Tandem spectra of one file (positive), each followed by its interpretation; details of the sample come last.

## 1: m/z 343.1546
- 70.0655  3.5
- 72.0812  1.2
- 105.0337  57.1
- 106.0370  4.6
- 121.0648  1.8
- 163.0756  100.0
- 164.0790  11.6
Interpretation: Tentatively Di(propylene glycol) dibenzoate, CC(COCC(C)OC(=O)c1ccccc1)OC(=O)c1ccccc1 (C20H22O5, [M+H]+). Class: Benzene and substituted derivatives. Retention 1.0 min.
Possible structures for C20H22O5 [M+H]+ (probability): 0.61 Di(propylene glycol) dibenzoate, CC(COCC(C)OC(=O)c1ccccc1)OC(=O)c1ccccc1; 0.11 2-(2-benzoyloxypropoxy)propyl benzoate, CC(COC(=O)c1ccccc1)OCC(C)OC(=O)c1ccccc1; 0.10 3-(3-benzoyloxypropoxy)propyl benzoate, O=C(OCCCOCCCOC(=O)c1ccccc1)c1ccccc1; 0.09 2-(1-benzoyloxypropan-2-yloxy)propyl benzoate, CC(COC(=O)c1ccccc1)OC(C)COC(=O)c1ccccc1; 0.09 other
Fragment ions: 105.0337 C7H5O+; 163.0756 C10H11O2+ loss of C10H12O3

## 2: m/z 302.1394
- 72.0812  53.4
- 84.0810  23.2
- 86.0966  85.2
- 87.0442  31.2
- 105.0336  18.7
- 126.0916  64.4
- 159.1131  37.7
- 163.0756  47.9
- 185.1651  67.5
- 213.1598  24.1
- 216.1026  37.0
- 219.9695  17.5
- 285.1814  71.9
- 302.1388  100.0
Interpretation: By mass alone: 159.1131 C7H15N2O2+, 126.0916 C7H12NO+, 87.0442 C4H7O2+, 86.0966 C5H12N+, 84.0810 C5H10N+, 72.0812 C4H10N+. Possible markers: 86.0966 (leucine or isoleucine immonium), 84.0810 (lysine or pipecolate immonium). Retention 0.8 min.

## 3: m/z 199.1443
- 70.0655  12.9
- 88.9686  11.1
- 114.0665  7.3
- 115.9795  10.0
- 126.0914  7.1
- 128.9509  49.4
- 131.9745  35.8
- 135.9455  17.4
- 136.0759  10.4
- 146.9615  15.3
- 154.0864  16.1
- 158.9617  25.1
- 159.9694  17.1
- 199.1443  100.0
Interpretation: Composition C10H19N2O2+; not identified further. A better scan would help confirm this. Much of the strong signal is not assigned to this ion. Retention 0.9 min.

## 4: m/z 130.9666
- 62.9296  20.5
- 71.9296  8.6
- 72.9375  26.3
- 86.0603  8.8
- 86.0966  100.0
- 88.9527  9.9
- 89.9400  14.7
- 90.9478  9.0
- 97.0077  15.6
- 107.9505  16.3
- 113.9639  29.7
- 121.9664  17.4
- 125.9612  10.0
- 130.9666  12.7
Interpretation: Likely iron adduct ion: FeC2H5NO2+. Retention 0.9 min.

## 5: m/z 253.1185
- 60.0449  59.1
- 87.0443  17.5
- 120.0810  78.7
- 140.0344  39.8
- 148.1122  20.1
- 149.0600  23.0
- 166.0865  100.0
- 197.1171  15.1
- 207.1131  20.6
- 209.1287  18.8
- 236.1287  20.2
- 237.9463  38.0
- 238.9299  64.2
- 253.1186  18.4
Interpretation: Likely Ser-phe, NC(CO)C(=O)NC(Cc1ccccc1)C(=O)O or a close isomer (C12H16N2O4, [M+H]+). Retention 0.9 min.
Possible structures for C12H16N2O4 [M+H]+ (probability): 0.47 Ser-phe, NC(CO)C(=O)NC(Cc1ccccc1)C(=O)O; 0.53 other
Fragment ions: 60.0449 C2H6NO+ loss of C10H11NO3; 87.0443 C4H7O2+ loss of C8H10N2O2; 120.0810 C8H10N+ loss of C4H7NO4; 140.0344 C6H6NO3+ loss of C6H11NO; 148.1122 C10H14N+ loss of C2H3NO4; 149.0600 C9H9O2+ loss of C3H8N2O2; 166.0865 C9H12NO2+ loss of C3H5NO2; 197.1171 C11H17O3+ loss of CN2O; 207.1131 C11H15N2O2+ loss of CH2O2; 209.1287 C11H17N2O2+ loss of CO2; 253.1186 precursor

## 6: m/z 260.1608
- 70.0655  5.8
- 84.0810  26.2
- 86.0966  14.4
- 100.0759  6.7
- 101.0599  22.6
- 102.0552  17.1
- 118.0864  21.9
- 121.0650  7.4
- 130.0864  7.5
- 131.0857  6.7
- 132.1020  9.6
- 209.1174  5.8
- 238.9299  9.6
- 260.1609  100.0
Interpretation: Best ion formula, uncertain: C11H22N3O4+. Retention 0.9 min.
Fragment ions: 70.0655 C4H8N+ loss of C7H14N2O4; 84.0810 C5H10N+ loss of C6H12N2O4; 86.0966 C5H12N+ loss of C6H10N2O4; 100.0759 C5H10NO+ loss of C6H12N2O3; 101.0599 C5H9O2+ loss of C6H13N3O2; 102.0552 C4H8NO2+ loss of C7H14N2O2; 118.0864 C5H12NO2+ loss of C6H10N2O2; 121.0650 C8H9O+ loss of C3H13N3O3; 130.0864 C6H12NO2+ loss of C5H10N2O2; 131.0857 C10H11+ loss of CH11N3O4; 132.1020 C6H14NO2+ loss of C5H8N2O2; 260.1609 precursor

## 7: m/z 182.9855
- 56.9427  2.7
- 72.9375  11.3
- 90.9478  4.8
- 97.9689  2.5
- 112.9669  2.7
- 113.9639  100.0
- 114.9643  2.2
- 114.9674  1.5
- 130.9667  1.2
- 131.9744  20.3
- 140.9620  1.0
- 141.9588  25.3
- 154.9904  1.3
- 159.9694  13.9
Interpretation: Reads as inorganic or metal-containing ion. Retention 1.0 min.

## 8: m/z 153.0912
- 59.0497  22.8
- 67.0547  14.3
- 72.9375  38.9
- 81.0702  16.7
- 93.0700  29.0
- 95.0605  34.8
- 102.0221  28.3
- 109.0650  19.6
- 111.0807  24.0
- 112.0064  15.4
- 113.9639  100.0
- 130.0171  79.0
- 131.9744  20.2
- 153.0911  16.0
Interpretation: Ion C9H13O2+, likely [M+H]+ of C9H12O2; structure open. Much of the strong signal is not assigned to this ion. Retention 1.0 min.

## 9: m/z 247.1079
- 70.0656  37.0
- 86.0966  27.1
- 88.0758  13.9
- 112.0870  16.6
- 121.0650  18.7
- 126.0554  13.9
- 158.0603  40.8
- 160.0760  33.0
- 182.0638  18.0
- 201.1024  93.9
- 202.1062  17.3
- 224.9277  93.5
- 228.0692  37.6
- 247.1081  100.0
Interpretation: Ion C13H15N2O3+, likely [M+H]+ of C13H14N2O3; structure open. Retention 1.0 min.
Fragment ions: 70.0656 C4H8N+ loss of C9H7NO3; 88.0758 C4H10NO+ loss of C9H5NO2; 121.0650 C8H9O+ loss of C5H6N2O2; 126.0554 C6H8NO2+ loss of C7H7NO; 158.0603 C10H8NO+ loss of C3H7NO2; 160.0760 C10H10NO+ loss of C3H5NO2; 201.1024 C12H13N2O+ loss of CH2O2; 247.1081 precursor

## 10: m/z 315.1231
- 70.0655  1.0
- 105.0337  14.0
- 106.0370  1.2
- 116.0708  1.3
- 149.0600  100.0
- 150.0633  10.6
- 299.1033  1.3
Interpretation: [M+H]+ of C18H18O5, probably Diethylene glycol dibenzoate, O=C(OCCOCCOC(=O)c1ccccc1)c1ccccc1. Retention 0.9 min.
Possible structures for C18H18O5 [M+H]+ (probability): 0.84 Diethylene glycol dibenzoate, O=C(OCCOCCOC(=O)c1ccccc1)c1ccccc1; 0.16 other
Fragment ions: 105.0337 C7H5O+ benzoyl; 149.0600 C9H9O2+ (*CCOC(=O)c1ccccc1)

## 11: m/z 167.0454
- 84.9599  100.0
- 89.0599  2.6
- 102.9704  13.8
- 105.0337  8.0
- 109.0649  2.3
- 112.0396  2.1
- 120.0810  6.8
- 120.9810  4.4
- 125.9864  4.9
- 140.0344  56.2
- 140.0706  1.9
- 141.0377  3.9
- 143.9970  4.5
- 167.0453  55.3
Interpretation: Ion C7H7N2O3+, likely [M+H]+ of C7H6N2O3; structure open. Much of the strong signal is not assigned to this ion. Retention 0.8 min.

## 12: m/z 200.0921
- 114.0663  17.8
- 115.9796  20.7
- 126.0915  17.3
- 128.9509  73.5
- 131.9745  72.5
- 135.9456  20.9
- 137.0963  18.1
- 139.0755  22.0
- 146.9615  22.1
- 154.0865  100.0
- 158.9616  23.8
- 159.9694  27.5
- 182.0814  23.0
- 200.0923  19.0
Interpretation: Composition C9H14NO4+; not identified further. A better scan would help confirm this. Much of the strong signal is not assigned to this ion. Retention 1.0 min.

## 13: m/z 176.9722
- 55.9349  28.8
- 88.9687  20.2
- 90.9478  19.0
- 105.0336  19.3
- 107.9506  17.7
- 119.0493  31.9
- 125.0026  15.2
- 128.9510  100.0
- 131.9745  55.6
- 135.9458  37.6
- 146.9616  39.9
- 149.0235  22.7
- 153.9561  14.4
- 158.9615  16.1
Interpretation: Reads as inorganic or metal-containing ion. Retention 0.9 min.

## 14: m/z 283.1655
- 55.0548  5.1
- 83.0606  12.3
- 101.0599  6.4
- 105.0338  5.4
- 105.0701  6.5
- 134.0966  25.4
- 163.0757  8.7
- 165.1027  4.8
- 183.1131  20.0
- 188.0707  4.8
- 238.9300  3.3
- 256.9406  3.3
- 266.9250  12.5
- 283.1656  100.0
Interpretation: Best ion formula, uncertain: C14H23N2O4+. Retention 0.9 min.
Fragment ions: 55.0548 C4H7+; 83.0606 C4H7N2+; 101.0599 C5H9O2+ loss of C9H14N2O2; 105.0338 C7H5O+ loss of C7H18N2O3; 105.0701 C8H9+ loss of C6H14N2O4; 134.0966 C9H12N+ loss of C5H11NO4; 163.0757 C10H11O2+ loss of C4H12N2O2; 165.1027 C9H13N2O+ loss of C5H10O3; 183.1131 C9H15N2O2+ loss of C5H8O2; 188.0707 C11H10NO2+ loss of C3H13NO2; 283.1656 precursor

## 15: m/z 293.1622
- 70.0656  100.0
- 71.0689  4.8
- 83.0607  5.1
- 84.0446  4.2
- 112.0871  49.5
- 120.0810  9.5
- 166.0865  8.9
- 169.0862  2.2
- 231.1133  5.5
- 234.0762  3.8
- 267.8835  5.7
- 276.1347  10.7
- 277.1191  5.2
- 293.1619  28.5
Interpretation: Best ion formula, uncertain: C14H21N4O3+. Retention 0.9 min.
Fragment ions: 70.0656 C4H8N+; 83.0607 C4H7N2+; 84.0446 C4H6NO+; 112.0871 C5H10N3+ loss of C9H11NO3; 120.0810 C8H10N+ loss of C6H11N3O3; 166.0865 C9H12NO2+ loss of C5H9N3O; 231.1133 C13H15N2O2+ loss of CH6N2O; 276.1347 C14H18N3O3+ loss of NH3; 293.1619 precursor

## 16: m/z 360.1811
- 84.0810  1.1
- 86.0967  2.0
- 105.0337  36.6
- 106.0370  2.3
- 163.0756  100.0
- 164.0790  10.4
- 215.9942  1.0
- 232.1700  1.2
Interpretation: Tentatively Di(propylene glycol) dibenzoate, CC(COCC(C)OC(=O)c1ccccc1)OC(=O)c1ccccc1 (C20H22O5, [M+NH4]+). Retention 1.0 min.
Possible structures for C20H22O5 [M+NH4]+ (probability): 0.63 Di(propylene glycol) dibenzoate, CC(COCC(C)OC(=O)c1ccccc1)OC(=O)c1ccccc1; 0.14 2-(2-benzoyloxypropoxy)propyl benzoate, CC(COC(=O)c1ccccc1)OCC(C)OC(=O)c1ccccc1; 0.06 2-(1-benzoyloxypropan-2-yloxy)propyl benzoate, CC(COC(=O)c1ccccc1)OC(C)COC(=O)c1ccccc1; 0.04 3-(3-benzoyloxypropoxy)propyl benzoate, O=C(OCCCOCCCOC(=O)c1ccccc1)c1ccccc1; 0.13 other
Fragment ions: 105.0337 C7H5O+; 163.0756 C10H11O2+ loss of C10H15NO3

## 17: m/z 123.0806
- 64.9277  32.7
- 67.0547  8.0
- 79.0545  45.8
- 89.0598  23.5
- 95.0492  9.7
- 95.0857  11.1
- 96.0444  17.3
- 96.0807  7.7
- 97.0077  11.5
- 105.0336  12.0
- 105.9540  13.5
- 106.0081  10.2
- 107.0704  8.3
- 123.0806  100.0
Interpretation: Ion C8H11O+, likely [M+H]+ of C8H10O; structure open. Retention 1.0 min.

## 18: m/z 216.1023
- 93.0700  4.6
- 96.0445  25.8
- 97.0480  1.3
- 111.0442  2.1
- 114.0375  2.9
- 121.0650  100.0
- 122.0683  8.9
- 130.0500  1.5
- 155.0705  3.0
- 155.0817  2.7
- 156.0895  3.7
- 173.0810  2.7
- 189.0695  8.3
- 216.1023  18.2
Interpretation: Ion C13H14NO2+, likely [M+H]+ of C13H13NO2; structure open. Retention 0.8 min.
Fragment ions: 93.0700 C7H9+ loss of C6H5NO2; 96.0445 C5H6NO+ loss of C8H8O; 121.0650 C8H9O+ loss of C5H5NO; 216.1023 precursor

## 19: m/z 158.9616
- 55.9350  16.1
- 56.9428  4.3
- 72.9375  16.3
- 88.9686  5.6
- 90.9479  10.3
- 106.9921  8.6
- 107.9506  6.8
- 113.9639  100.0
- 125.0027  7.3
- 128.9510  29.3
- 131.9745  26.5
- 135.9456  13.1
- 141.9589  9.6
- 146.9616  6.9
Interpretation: Reads as inorganic or metal-containing ion. Retention 1.0 min.

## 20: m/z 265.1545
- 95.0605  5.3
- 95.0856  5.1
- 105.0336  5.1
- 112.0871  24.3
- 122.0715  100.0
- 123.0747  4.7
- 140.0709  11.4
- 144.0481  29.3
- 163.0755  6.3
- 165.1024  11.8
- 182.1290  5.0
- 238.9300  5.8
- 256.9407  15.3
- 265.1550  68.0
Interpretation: By mass alone: 165.1024 C9H13N2O+, 140.0709 C7H10NO2+, 112.0871 C5H10N3+, 95.0856 C7H11+, 95.0605 C5H7N2+. Retention 0.8 min.

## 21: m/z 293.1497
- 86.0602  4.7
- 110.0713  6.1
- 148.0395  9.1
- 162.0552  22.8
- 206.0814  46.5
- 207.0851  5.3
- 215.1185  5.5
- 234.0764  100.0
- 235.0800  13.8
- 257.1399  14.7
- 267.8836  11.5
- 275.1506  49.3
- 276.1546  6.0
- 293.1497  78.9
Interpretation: Best ion formula, uncertain: C15H21N2O4+. The call may need more than this one scan. Retention 0.8 min.
Fragment ions: 86.0602 C4H8NO+; 148.0395 C8H6NO2+ loss of C7H15NO2; 162.0552 C9H8NO2+ loss of C6H13NO2; 206.0814 C11H12NO3+ loss of C4H9NO; 215.1185 C13H15N2O+ loss of C2H6O3; 234.0764 C12H12NO4+ loss of C3H9N; 293.1497 precursor

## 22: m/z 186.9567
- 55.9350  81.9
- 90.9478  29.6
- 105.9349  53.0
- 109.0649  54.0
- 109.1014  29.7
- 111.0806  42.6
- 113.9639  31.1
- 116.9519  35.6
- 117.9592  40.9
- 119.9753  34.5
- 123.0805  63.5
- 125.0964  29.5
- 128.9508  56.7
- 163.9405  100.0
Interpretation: Reads as inorganic or metal-containing ion. A better scan would help confirm this. Retention 0.9 min.

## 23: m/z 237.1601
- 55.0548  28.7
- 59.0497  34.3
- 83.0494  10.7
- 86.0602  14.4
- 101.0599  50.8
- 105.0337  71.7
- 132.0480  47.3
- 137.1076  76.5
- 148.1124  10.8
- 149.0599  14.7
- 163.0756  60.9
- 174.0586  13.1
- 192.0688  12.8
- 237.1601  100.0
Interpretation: Best ion formula, uncertain: C13H21N2O2+. Retention 0.8 min.
Fragment ions: 55.0548 C4H7+ loss of C9H14N2O2; 59.0497 C3H7O+ loss of C10H14N2O; 83.0494 C5H7O+ loss of C8H14N2O; 86.0602 C4H8NO+ loss of C9H13NO; 101.0599 C5H9O2+ loss of C8H12N2; 105.0337 C7H5O+ loss of C6H16N2O; 137.1076 C8H13N2+ loss of C5H8O2; 148.1124 C10H14N+ loss of C3H7NO2; 149.0599 C9H9O2+ loss of C4H12N2; 163.0756 C10H11O2+ loss of C3H10N2; 237.1601 precursor

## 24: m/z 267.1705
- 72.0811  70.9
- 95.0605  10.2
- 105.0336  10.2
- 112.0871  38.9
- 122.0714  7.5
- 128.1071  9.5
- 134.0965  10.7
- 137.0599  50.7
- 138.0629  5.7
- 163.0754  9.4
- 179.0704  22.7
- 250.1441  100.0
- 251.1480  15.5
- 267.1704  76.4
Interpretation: Tentatively COc1cc(CCC(=O)NCCCCN)ccc1O (C14H22N2O3, [M+H]+). Retention 0.9 min.
Possible structures for C14H22N2O3 [M+H]+ (probability): 0.57 COc1cc(CCC(=O)NCCCCN)ccc1O; 0.04 COc1ccc(CCC(=O)NCCCCN)cc1O (in silico); 0.39 other
Fragment ions: 72.0811 C4H10N+ loss of C10H13NO3; 95.0605 C5H7N2+ loss of C9H16O3; 105.0336 C7H5O+ loss of C7H18N2O2; 128.1071 C7H14NO+ loss of C7H9NO2; 134.0965 C9H12N+ loss of C5H11NO3; 137.0599 C8H9O2+ loss of C6H14N2O; 163.0754 C10H11O2+ loss of C4H12N2O; 179.0704 C10H11O3+ loss of C4H12N2; 250.1441 C14H20NO3+ loss of NH3; 267.1704 precursor

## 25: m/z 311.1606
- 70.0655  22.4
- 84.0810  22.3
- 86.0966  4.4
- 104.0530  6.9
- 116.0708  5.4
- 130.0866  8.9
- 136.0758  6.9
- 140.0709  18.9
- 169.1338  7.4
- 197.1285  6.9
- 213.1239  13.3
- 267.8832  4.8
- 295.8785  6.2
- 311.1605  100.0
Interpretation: Best ion formula, uncertain: C15H23N2O5+. Retention 1.0 min.
Fragment ions: 70.0655 C4H8N+; 84.0810 C5H10N+; 86.0966 C5H12N+; 116.0708 C5H10NO2+ loss of C10H13NO3; 130.0866 C6H12NO2+ loss of C9H11NO3; 136.0758 C8H10NO+ loss of C7H13NO4; 140.0709 C7H10NO2+ loss of C8H13NO3; 169.1338 C9H17N2O+ loss of C6H6O4; 197.1285 C10H17N2O2+ loss of C5H6O3; 213.1239 C10H17N2O3+ loss of C5H6O2; 311.1605 precursor

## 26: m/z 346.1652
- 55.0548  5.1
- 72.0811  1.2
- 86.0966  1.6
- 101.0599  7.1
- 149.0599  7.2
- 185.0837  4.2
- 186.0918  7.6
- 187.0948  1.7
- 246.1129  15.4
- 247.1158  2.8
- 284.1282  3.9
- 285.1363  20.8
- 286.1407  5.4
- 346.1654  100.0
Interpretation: Best ion formula, uncertain: C19H24NO5+. A better scan would help confirm this. Retention 0.9 min.
Fragment ions: 55.0548 C4H7+; 72.0811 C4H10N+; 86.0966 C5H12N+; 101.0599 C5H9O2+; 149.0599 C9H9O2+ loss of C10H15NO3; 185.0837 C12H11NO+•; 186.0918 C12H12NO+ loss of C7H12O4; 246.1129 C14H16NO3+ loss of C5H8O2; 284.1282 C17H18NO3+ loss of C2H6O2; 285.1363 C17H19NO3+•; 346.1654 precursor

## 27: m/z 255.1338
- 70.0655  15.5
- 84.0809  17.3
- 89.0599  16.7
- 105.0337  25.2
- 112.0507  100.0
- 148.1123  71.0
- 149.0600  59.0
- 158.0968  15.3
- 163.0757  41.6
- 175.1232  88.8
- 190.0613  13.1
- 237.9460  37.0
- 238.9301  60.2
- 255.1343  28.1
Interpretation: Composition C12H19N2O4+; not identified further. Retention 0.8 min.
Fragment ions: 70.0655 C4H8N+ loss of C8H11NO4; 84.0809 C5H10N+ loss of C7H9NO4; 89.0599 C4H9O2+ loss of C8H10N2O2; 105.0337 C7H5O+ loss of C5H14N2O3; 148.1123 C10H14N+ loss of C2H5NO4; 149.0600 C9H9O2+ loss of C3H10N2O2; 158.0968 C11H12N+ loss of CH7NO4; 163.0757 C10H11O2+ loss of C2H8N2O2; 175.1232 C11H15N2+ loss of CH4O4; 255.1343 precursor

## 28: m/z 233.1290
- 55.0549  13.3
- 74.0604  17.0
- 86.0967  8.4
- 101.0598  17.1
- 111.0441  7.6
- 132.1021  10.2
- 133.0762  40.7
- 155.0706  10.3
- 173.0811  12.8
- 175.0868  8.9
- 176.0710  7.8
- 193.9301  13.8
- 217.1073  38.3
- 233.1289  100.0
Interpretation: Best ion formula, uncertain: C13H17N2O2+. Possibly formed in the source. Retention 0.9 min.
Fragment ions: 55.0549 C4H7+ loss of C9H10N2O2; 74.0604 C3H8NO+ loss of C10H9NO; 86.0967 C5H12N+ loss of C8H5NO2; 101.0598 C5H9O2+ loss of C8H8N2; 111.0441 C6H7O2+ loss of C7H10N2; 133.0762 C8H9N2+ loss of C5H8O2; 175.0868 C10H11N2O+ loss of C3H6O; 176.0710 C10H10NO2+ loss of C3H7N; 233.1289 precursor

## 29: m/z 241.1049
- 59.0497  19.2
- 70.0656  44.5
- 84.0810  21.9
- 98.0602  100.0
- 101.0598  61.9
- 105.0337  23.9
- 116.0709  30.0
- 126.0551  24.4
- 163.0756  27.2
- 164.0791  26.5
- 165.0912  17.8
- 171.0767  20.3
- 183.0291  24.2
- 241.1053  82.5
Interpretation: By mass alone: 171.0767 C7H11N2O3+, 116.0709 C5H10NO2+, 101.0598 C5H9O2+, 98.0602 C5H8NO+, 84.0810 C5H10N+, 70.0656 C4H8N+, 59.0497 C3H7O+. Possible markers: 84.0810 (lysine or pipecolate immonium), 70.0656 (proline immonium). Ranked ion formulas (unconfirmed): C8H13N6O3+ (66% of fragment height). Retention 0.9 min.

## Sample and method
Source: Mus musculus
Instrument: Q Exactive
Study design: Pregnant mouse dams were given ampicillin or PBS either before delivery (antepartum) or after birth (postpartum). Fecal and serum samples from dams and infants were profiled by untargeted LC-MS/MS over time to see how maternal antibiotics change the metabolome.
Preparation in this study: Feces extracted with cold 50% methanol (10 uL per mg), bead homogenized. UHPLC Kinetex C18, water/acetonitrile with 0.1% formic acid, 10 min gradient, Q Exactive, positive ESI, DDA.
Material: feces
Method: C18 positive mode DDA Q Exactive
Title: Maternal Infant Mouse Antibiotics
Tags: antibiotics, milk
